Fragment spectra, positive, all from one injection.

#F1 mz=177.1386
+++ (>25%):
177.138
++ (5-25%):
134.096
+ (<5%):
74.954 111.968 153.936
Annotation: Ion C11H17N2+, likely [M+H]+ of C11H16N2; structure open. Elutes at 3.1 min.
Ranked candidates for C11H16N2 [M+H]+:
- 0.07 1-(3-Methylphenyl)piperazine, Cc1cccc(N2CCNCC2)c1
- 0.07 Ortho-Methylphenylpiperazine, Cc1ccccc1N1CCNCC1
- 0.05 1-(4-methylphenyl)piperazine, Cc1ccc(N2CCNCC2)cc1
- 0.81 none of these

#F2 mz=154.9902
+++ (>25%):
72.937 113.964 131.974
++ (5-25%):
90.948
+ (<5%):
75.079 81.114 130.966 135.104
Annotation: Likely inorganic or metal-containing ion. Elutes at 3.1 min.

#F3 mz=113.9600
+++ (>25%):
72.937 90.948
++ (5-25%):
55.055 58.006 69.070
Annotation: Likely inorganic or metal-containing ion. Elutes at 3.1 min.

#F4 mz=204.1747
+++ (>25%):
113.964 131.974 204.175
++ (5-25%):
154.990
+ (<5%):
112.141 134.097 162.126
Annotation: Tentative composition C14H22N+. The call may need more than this one scan. Some main peaks are unassigned, so the spectrum may be mixed. Elutes at 3.1 min.

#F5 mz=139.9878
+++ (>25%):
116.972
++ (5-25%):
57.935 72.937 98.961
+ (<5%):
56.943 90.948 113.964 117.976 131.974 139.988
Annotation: Likely inorganic or metal-containing ion. Elutes at 3.2 min.

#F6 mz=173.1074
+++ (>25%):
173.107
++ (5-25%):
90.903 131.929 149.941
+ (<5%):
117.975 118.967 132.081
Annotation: Likely inorganic or metal-containing ion. Elutes at 3.2 min.

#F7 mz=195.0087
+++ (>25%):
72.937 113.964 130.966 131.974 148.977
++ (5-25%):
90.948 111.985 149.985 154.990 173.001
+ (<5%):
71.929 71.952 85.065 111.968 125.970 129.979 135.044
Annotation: Likely inorganic or metal-containing ion. Elutes at 3.2 min.

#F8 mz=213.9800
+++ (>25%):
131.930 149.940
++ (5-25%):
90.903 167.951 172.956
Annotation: Likely inorganic or metal-containing ion. Elutes at 3.2 min.

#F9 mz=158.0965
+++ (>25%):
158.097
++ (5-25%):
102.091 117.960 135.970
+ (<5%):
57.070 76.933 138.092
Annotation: No confident match or formula. Elutes at 3.2 min.

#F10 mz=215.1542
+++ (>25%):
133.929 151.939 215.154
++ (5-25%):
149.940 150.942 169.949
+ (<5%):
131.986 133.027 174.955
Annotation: Likely inorganic or metal-containing ion. Elutes at 3.2 min.

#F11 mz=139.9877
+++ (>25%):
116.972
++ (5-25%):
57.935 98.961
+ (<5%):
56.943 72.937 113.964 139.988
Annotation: Likely inorganic or metal-containing ion. Elutes at 3.3 min.

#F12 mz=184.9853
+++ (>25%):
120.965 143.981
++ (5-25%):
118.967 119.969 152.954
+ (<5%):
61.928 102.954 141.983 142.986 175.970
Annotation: Likely inorganic or metal-containing ion. Elutes at 3.4 min.

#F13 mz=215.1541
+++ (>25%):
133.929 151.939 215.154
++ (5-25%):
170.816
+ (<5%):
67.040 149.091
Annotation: Likely inorganic or metal-containing ion. A better scan would help confirm this. Elutes at 3.4 min.

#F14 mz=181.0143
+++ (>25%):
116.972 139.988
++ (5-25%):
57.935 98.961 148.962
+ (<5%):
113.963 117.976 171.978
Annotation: Likely inorganic or metal-containing ion. Elutes at 3.4 min.

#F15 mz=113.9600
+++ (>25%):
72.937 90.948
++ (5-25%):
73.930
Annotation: Likely inorganic or metal-containing ion. Elutes at 3.4 min.

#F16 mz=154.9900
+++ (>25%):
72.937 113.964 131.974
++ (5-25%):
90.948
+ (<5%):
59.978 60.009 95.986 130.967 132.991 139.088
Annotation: Likely inorganic or metal-containing ion. Elutes at 3.4 min.

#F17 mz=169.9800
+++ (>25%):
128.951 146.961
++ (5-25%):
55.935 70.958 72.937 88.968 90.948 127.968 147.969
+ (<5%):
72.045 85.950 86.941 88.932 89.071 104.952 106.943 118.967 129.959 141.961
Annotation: Likely inorganic or metal-containing ion. Elutes at 3.5 min.

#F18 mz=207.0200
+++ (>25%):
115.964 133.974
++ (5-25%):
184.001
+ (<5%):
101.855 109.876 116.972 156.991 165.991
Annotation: Likely inorganic or metal-containing ion. A better scan would help confirm this. Elutes at 3.5 min.

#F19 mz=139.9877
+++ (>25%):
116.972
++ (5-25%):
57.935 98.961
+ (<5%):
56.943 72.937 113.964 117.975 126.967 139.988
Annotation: Likely inorganic or metal-containing ion. Elutes at 3.5 min.

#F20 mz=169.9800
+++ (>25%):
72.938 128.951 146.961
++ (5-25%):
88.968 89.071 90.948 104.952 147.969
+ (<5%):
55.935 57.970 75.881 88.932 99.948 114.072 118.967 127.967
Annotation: Likely inorganic or metal-containing ion. Elutes at 3.6 min.

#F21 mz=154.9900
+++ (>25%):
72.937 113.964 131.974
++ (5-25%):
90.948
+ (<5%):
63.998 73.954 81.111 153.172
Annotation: Likely inorganic or metal-containing ion. Elutes at 3.6 min.

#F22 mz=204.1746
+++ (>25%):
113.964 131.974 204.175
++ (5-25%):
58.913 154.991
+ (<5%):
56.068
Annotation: Tentative composition C14H22N+. A better scan would help confirm this. Some main peaks are unassigned, so the spectrum may be mixed. Elutes at 3.7 min.

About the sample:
Instrument: Q Exactive
Method: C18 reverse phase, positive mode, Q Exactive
Run type: blank
Dataset: CMI - SEED - Cecum Metabolomics
Repository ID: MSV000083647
